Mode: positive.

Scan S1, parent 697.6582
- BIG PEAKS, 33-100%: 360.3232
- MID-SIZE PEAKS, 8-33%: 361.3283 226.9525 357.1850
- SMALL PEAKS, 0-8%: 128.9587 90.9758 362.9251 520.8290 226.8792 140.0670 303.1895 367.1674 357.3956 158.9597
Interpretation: The ion is C44H86N2NaO2+. This scan alone may not settle the call. Estimated probability 0.97. tR 6.5 min.
Annotated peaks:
  360.3232 = C22H43NNaO+

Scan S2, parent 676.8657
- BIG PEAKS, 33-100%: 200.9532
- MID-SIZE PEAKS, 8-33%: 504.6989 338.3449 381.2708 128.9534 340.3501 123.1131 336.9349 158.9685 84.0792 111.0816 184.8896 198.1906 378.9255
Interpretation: Likely inorganic or metal-containing ion. This scan alone may not settle the call. Estimated probability 0.76. tR 6.5 min.

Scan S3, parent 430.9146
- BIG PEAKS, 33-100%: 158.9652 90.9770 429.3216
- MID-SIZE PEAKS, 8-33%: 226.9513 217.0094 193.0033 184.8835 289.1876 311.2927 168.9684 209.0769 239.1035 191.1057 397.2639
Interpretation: Likely inorganic or metal-containing ion. Estimated probability 0.80. tR 6.7 min.

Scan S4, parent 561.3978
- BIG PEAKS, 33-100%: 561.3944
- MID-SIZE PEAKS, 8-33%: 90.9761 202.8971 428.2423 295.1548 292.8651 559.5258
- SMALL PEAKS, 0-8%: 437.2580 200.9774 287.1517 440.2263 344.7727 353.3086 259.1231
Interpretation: Tentative composition C28H58NaO9+. This scan alone may not settle the call. tR 6.7 min.

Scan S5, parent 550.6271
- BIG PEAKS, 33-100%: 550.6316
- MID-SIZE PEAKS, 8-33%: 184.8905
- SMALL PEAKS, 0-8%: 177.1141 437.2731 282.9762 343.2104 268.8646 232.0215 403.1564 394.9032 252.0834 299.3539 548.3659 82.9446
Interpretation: Tentative composition C38H80N+. This scan alone may not settle the call. tR 6.8 min.

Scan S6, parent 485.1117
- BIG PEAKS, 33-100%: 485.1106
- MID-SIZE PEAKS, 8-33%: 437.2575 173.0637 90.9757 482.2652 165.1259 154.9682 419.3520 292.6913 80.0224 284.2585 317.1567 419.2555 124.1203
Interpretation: Tentative composition C23H21F3N2NaO3S+. This ion alone may not settle the call. tR 6.8 min.

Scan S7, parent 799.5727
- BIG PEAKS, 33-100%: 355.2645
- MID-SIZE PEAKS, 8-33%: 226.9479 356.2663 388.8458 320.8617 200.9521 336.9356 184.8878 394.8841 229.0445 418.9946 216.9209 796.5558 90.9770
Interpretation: Tentative composition C48H79O9+. This scan alone may not settle the call. Some main peaks are unassigned, so the spectrum may be mixed. tR 6.9 min.

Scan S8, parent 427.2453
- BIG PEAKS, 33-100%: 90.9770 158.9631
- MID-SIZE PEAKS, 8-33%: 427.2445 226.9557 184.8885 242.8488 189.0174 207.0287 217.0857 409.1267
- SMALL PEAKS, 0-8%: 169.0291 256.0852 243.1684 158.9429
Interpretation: Tentative composition C24H36NaO5+. This scan alone may not settle the call. Some main peaks are unassigned, so the spectrum may be mixed. tR 6.9 min.

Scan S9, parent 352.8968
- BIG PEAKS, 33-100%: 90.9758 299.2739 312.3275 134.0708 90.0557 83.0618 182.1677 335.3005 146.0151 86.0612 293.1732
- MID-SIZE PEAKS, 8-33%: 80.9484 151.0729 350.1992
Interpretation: Fragments with one fitting formula: 134.0708 C7H8N3+, 90.0557 C3H8NO2+. tR 6.9 min.

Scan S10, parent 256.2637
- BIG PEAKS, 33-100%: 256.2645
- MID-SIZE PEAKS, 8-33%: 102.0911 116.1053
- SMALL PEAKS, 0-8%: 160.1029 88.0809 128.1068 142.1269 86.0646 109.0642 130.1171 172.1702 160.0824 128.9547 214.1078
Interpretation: Tentative composition C16H34NO+. tR 6.9 min.

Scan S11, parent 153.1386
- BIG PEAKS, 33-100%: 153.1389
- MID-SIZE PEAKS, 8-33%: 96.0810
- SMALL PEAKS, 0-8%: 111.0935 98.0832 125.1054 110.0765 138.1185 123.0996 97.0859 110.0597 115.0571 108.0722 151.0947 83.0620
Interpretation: The ion is C9H17N2+. tR 6.9 min.

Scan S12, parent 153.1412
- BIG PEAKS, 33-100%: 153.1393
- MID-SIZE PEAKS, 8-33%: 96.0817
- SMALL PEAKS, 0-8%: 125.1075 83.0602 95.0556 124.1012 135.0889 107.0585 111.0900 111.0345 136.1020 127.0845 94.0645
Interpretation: Fragments with one fitting formula: 96.0817 C6H10N+. tR 6.9 min.

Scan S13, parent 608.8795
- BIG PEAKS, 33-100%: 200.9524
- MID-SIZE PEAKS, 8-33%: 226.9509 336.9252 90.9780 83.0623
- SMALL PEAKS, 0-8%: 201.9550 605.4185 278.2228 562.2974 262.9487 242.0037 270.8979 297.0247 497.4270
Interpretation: Likely inorganic or metal-containing ion. Estimated probability 0.80. tR 7.0 min.

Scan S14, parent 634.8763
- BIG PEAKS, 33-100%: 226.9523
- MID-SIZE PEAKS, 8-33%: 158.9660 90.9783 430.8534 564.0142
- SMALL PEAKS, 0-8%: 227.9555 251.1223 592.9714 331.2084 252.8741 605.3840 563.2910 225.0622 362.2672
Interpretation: Likely inorganic or metal-containing ion. This scan alone may not settle the call. Estimated probability 0.78. tR 7.0 min.

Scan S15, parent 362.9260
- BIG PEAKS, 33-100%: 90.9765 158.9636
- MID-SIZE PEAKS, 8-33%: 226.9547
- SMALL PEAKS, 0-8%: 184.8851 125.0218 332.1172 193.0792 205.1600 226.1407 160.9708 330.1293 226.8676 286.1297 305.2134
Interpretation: Likely inorganic or metal-containing ion. Estimated probability 0.80. tR 7.0 min.

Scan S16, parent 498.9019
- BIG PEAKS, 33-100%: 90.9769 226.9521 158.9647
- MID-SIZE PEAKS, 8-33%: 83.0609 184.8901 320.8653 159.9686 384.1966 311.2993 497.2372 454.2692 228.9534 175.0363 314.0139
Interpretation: Likely inorganic or metal-containing ion. This scan alone may not settle the call. Estimated probability 0.67. tR 7.0 min.

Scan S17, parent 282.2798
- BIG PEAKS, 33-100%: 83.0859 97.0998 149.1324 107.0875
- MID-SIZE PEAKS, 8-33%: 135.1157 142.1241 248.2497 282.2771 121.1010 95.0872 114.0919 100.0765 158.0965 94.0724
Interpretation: Tentatively the lipid FA 18:1 amide (C18H35NO, [M+H]+). tR 7.0 min.

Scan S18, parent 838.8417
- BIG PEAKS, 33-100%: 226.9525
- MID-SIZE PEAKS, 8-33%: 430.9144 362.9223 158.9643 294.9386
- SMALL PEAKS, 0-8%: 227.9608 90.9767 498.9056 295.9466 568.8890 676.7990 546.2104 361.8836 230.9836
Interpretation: Reads as salt cluster ion (C12H8O20F6Na11+). Estimated probability 0.89. tR 7.0 min.

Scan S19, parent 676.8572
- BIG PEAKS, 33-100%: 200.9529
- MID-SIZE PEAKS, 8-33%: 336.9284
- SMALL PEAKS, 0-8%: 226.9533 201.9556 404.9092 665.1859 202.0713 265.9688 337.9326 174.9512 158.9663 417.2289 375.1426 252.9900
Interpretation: Likely inorganic or metal-containing ion. Estimated probability 0.80. tR 7.0 min.

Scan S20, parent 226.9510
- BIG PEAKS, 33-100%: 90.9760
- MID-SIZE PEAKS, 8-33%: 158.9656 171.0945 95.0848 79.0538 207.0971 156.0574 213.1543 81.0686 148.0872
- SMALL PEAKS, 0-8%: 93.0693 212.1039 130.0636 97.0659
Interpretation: Not annotated. tR 7.0 min.

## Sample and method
Sample origin: Cutibacterium acnes
Mass spectrometer: maXis
Study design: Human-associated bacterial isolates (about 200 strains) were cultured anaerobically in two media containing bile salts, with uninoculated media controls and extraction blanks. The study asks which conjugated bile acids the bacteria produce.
Strain: Propionibacterium acnes HL005PA1
Material: bacterial culture
Method: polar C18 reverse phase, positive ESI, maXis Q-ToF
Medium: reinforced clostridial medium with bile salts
Time: 72 h anaerobic incubation
Extract: methanol
Title: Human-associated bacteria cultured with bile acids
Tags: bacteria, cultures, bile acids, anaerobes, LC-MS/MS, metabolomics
